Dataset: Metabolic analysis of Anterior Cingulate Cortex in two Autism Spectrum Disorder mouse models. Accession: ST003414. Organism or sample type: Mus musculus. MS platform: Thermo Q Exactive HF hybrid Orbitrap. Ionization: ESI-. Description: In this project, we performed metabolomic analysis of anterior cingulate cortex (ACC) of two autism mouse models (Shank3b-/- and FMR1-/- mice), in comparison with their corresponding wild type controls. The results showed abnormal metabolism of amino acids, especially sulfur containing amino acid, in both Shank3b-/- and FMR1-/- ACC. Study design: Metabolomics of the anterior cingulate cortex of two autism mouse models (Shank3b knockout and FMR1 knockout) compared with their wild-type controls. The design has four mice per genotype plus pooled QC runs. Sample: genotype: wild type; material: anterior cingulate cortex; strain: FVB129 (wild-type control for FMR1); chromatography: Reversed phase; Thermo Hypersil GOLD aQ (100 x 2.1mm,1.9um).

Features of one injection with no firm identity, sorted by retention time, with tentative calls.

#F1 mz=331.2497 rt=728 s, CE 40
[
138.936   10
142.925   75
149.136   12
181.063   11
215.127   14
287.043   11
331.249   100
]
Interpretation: Tentative composition C18H35O5-. This ion alone may not settle the call. The spectrum may be mixed.

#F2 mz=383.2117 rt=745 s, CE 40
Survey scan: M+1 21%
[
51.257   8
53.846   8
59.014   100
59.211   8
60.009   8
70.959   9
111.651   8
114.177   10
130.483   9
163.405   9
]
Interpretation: Tentative composition C17H33O9-. What was isolated is the M+2 isotope of that ion.

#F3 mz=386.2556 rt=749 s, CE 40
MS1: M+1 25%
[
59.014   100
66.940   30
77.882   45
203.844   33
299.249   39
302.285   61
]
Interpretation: Tentative composition C20H36NO6-. A better scan would help confirm this. Some main peaks are unassigned, so the spectrum may be mixed.
